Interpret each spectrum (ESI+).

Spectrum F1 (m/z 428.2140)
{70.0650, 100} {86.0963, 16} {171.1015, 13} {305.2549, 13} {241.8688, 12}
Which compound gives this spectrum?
Low-mass fragments fit 171.1015 C9H15O3+, 86.0963 C5H12N+, 70.0650 C4H8N+. Often a marker: 86.0963 (leucine or isoleucine immonium), 70.0650 (proline immonium); isomers are possible. Elutes at 492 s. Energy setting: 50.

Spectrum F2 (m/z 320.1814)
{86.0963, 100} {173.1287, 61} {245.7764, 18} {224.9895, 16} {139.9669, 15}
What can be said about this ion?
Best ion formula, uncertain: C13H26N3O6+. Estimated probability 0.52. Elutes at 493 s. Energy setting: 50.
Structure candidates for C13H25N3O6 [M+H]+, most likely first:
0.15 Ser-Ile-Thr, CCC(C)C(NC(=O)C(N)CO)C(=O)NC(C(=O)O)C(C)O
0.03 Ser-Leu-Thr, CC(C)CC(NC(=O)C(N)CO)C(=O)NC(C(=O)O)C(C)O
0.03 Leu-Ser-Thr, CC(C)CC(N)C(=O)NC(CO)C(=O)NC(C(=O)O)C(C)O
0.79 none of these
Peak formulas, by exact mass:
86.0963 C5H12N+
173.1287 C8H17N2O2+

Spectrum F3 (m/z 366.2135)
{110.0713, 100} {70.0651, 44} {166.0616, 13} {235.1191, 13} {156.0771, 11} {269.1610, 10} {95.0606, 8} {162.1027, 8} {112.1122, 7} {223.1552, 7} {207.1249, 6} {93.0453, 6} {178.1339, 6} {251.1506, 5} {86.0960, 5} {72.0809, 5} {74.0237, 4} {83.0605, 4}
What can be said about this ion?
Tentatively CCC(C)C(NC(=O)C(Cc1cnc[nH]1)NC(=O)C1CCCN1)C(=O)O or a related isomer (C17H27N5O4, [M+H]+). Likely class: Carboxylic acids and derivatives. Estimated probability 0.51. Elutes at 492 s. Energy setting: 50.
Structure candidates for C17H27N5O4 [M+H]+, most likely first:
0.29 CC(C)CC(NC(=O)C(Cc1cnc[nH]1)NC(=O)C1CCCN1)C(=O)O
0.14 CCC(C)C(NC(=O)C(Cc1cnc[nH]1)NC(=O)C1CCCN1)C(=O)O
0.57 none of these
Peak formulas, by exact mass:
70.0651 C4H8N+
72.0809 C4H10N+
74.0237 C2H4NO2+
83.0605 C4H7N2+
86.0960 C5H12N+
93.0453 C5H5N2+
95.0606 C5H7N2+
110.0713 C5H8N3+
112.1122 C7H14N+
156.0771 C6H10N3O2+
162.1027 C9H12N3+
166.0616 C7H8N3O2+
178.1339 C10H16N3+
223.1552 C11H19N4O+
235.1191 C11H15N4O2+
251.1506 C12H19N4O2+
269.1610 C12H21N4O3+

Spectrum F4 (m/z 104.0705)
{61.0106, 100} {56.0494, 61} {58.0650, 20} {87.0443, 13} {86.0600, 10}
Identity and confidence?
Likely formula C4H9NO2 ([M+H]+, ion C4H10NO2+). Some main peaks are unassigned, so the spectrum may be mixed. Elutes at 493 s. Energy setting: 50.

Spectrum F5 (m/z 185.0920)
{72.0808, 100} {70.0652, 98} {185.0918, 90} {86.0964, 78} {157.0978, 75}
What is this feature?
Likely formula C8H12N2O3 ([M+H]+, ion C8H13N2O3+). Estimated probability 0.73. Elutes at 493 s. Energy setting: 50.
Structure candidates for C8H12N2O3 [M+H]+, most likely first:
0.16 barbital, CCC1(CC)C(=O)NC(=O)NC1=O
0.07 O=C1NC(CO)C(=O)N2CCCC12
0.77 none of these
Peak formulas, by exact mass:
70.0652 C4H8N+
72.0808 C4H10N+
86.0964 C5H12N+
157.0978 C7H13N2O2+
185.0918 precursor

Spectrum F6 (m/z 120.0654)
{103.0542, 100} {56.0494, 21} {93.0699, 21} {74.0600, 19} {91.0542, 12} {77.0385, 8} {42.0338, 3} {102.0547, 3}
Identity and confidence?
Ion formula C4H10NO3+; adduct and structure open. The spectrum may be mixed. Elutes at 491 s. Energy setting: 50.

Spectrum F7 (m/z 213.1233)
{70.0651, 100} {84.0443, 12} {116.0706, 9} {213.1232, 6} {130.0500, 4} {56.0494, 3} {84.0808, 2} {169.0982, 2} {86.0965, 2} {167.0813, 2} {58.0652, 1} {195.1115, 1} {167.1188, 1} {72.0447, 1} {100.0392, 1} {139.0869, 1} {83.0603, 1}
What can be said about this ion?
Tentatively Pro-Pro, O=C(O)C1CCCN1C(=O)C1CCCN1 or a related isomer (C10H16N2O3, [M+H]+). Likely class: Carboxylic acids and derivatives. Estimated probability 0.67. Elutes at 491 s. Energy setting: 50.
Structure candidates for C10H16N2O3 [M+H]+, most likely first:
0.67 Pro-Pro, O=C(O)C1CCCN1C(=O)C1CCCN1
0.33 none of these
Peak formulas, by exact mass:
70.0651 C4H8N+
84.0443 C4H6NO+
116.0706 C5H10NO2+
130.0500 C5H8NO3+
213.1232 precursor

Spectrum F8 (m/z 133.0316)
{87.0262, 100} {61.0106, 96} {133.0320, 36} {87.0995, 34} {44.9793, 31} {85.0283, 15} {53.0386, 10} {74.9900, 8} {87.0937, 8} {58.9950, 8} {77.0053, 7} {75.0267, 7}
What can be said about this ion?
Likely formula C5H8O2S ([M+H]+, ion C5H9O2S+). Estimated probability 0.72. Elutes at 490 s. Energy setting: 50.
Structure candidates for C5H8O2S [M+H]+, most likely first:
0.19 3-methylsulfanyloxolan-2-one, CSC1CCOC1=O
0.81 none of these
Peak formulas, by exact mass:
44.9793 CHS+
53.0386 C4H5+
58.9950 C2H3S+
61.0106 C2H5S+
74.9900 C2H3OS+
75.0267 C3H7S+
77.0053 C2H5OS+
85.0283 C4H5O2+
87.0262 C4H7S+
133.0320 precursor

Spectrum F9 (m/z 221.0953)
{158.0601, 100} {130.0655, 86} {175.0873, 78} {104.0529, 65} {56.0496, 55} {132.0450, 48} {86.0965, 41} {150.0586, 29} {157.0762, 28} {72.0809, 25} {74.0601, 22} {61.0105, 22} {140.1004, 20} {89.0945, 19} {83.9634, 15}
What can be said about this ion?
Best ion formula, uncertain: C8H17N2O3S+. Elutes at 490 s. Energy setting: 50.

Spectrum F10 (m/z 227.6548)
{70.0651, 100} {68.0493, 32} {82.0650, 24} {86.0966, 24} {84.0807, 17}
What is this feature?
Not annotated. Elutes at 493 s. Energy setting: 50.

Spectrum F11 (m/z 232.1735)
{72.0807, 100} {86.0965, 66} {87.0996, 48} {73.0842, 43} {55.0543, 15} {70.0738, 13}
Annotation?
Tentatively ValylIsoleucine, CCC(C)C(NC(=O)C(N)C(C)C)C(=O)O or a related isomer (C11H22N2O3, [M+H]+). Likely class: Carboxylic acids and derivatives. What was isolated is the M+1 isotope of that ion. Estimated probability 0.51. Elutes at 490 s. Energy setting: 50.

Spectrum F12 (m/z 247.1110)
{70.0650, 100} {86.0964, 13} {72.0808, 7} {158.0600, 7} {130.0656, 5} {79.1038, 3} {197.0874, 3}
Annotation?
[M+H]+ of C10H18N2O3S; probably Methionylproline, CSCCC(N)C(=O)N1CCCC1C(=O)O or a near isomer. Likely class: Carboxylic acids and derivatives. Estimated probability 0.71. Elutes at 491 s. Energy setting: 50.
Structure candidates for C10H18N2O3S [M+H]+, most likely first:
0.71 Methionylproline, CSCCC(N)C(=O)N1CCCC1C(=O)O
0.04 Prolyl-Methionine, CSCCC(NC(=O)C1CCCN1)C(=O)O
0.25 none of these
Peak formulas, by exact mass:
70.0650 C4H8N+
72.0808 C4H10N+
86.0964 C5H12N+
130.0656 C9H8N+

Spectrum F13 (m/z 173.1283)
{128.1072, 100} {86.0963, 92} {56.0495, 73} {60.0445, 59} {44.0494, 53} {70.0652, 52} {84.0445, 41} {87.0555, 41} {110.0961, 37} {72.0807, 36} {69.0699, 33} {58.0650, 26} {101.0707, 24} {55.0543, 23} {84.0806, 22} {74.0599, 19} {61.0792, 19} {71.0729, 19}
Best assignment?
Likely formula C8H16N2O2 ([M+H]+, ion C8H17N2O2+). Estimated probability 0.85. Elutes at 490 s. Energy setting: 50.
Peak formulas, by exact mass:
44.0494 C2H6N+
55.0543 C4H7+
56.0495 C3H6N+
58.0650 C3H8N+
60.0445 C2H6NO+
69.0699 C5H9+
70.0652 C4H8N+
72.0807 C4H10N+
74.0599 C3H8NO+
84.0445 C4H6NO+
84.0806 C5H10N+
86.0963 C5H12N+
87.0555 C3H7N2O+
101.0707 C4H9N2O+
110.0961 C7H12N+
128.1072 C7H14NO+

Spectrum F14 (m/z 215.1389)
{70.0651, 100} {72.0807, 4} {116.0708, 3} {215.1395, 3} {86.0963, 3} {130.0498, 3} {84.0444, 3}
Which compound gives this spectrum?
[M+H]+ of C10H18N2O3; probably H-Pro-Val-OH, CC(C)C(NC(=O)C1CCCN1)C(=O)O or a near isomer. Likely class: Carboxylic acids and derivatives. Estimated probability 0.78. Elutes at 491 s. Energy setting: 50.
Structure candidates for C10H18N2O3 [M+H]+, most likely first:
0.78 H-Pro-Val-OH, CC(C)C(NC(=O)C1CCCN1)C(=O)O
0.22 none of these
Peak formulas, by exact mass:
70.0651 C4H8N+
215.1395 precursor

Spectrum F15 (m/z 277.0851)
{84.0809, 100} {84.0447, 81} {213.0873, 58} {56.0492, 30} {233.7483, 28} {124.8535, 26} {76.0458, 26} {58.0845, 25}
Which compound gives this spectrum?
Best ion formula, uncertain: C10H17N2O5S+. Estimated probability 0.64. Elutes at 493 s. Energy setting: 50.
Peak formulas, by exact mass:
56.0492 C3H6N+
84.0447 C4H6NO+
84.0809 C5H10N+
213.0873 C9H13N2O4+

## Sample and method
MS platform: Thermo Orbitrap Exploris 240
Run type: pooled QC
Sample metadata: material: Bacterial cells
Dataset: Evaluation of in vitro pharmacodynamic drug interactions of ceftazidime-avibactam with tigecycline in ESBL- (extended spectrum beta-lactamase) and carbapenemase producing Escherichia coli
